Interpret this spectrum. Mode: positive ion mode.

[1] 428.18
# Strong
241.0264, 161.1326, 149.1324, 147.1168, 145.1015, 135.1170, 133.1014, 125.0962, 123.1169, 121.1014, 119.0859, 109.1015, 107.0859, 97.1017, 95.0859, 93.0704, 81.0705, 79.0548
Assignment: Fragments with one fitting formula: 125.0962 C8H13O+, 119.0859 C9H11+, 109.1015 C8H13+, 107.0859 C8H11+, 97.1017 C7H13+, 95.0859 C7H11+, 93.0704 C7H9+, 81.0705 C6H9+, 79.0548 C6H7+. No confident formula. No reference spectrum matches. Eluted at 4.1 min.

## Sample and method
Source: Euphorbiaceae
Acquired on: Q-Exactive Plus
Preparation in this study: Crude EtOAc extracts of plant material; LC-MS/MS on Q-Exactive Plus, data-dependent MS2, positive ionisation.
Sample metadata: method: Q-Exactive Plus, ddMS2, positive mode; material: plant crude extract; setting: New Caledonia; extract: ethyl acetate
Data set: New Caledonian Euphorbiaceae part2
